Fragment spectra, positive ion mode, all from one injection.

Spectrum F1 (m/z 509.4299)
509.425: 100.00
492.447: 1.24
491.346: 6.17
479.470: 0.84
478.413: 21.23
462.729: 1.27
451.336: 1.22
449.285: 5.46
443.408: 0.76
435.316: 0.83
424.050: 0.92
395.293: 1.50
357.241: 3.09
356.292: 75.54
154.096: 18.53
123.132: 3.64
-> Formula candidates: C30H57N2O4+ 0.12. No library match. RT = 609 s

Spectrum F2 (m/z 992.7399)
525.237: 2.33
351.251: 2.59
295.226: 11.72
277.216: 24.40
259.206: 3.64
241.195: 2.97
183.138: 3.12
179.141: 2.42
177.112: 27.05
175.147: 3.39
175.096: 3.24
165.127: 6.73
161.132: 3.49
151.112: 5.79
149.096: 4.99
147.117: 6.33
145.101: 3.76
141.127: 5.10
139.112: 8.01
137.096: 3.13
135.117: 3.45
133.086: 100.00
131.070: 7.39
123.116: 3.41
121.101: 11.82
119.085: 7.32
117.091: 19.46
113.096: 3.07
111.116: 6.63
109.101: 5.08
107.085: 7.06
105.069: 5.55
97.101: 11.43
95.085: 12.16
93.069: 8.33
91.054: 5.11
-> Small ions: 165.127 C11H17O+, 151.112 C10H15O+, 147.117 C11H15+, 139.112 C9H15O+, 133.086 C6H13O3+, 131.070 C6H11O3+, 121.101 C9H13+, 119.085 C9H11+, 111.116 C8H15+, 109.101 C8H13+, 107.085 C8H11+, 105.069 C8H9+, 97.101 C7H13+, 95.085 C7H11+, 93.069 C7H9+, 91.054 C7H7+. Possible markers: 133.086 (polyethylene glycol unit). Formula: undetermined. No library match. RT = 651 s

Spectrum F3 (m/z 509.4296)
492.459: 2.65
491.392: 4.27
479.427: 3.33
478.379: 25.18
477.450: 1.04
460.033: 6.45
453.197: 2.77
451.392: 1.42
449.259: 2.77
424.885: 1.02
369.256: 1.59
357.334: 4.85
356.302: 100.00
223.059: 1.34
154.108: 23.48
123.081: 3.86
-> Small ions: 154.108 C6H12N5+. Formula candidates: C30H57N2O4+ 0.11. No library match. RT = 744 s

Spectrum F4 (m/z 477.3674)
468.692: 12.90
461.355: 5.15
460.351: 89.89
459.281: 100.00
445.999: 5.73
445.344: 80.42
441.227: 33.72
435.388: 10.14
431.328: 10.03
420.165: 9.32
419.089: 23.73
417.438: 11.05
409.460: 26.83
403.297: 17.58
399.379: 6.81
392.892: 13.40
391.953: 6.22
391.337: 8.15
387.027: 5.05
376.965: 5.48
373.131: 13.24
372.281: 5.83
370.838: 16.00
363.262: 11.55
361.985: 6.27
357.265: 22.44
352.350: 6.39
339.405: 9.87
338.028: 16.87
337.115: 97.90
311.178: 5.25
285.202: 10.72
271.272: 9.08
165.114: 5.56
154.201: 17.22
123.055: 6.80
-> Precursor loses C2H6O to 431.328. Small ions: 123.055 C6H7N2O+. Formula: undetermined. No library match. RT = 851 s

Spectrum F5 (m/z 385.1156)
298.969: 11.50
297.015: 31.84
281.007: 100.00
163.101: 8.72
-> Likely siloxane background ion. A better scan would help confirm this. RT = 897 s

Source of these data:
Organism: Homo sapiens
Acquired on: LTQ Velos ETD
This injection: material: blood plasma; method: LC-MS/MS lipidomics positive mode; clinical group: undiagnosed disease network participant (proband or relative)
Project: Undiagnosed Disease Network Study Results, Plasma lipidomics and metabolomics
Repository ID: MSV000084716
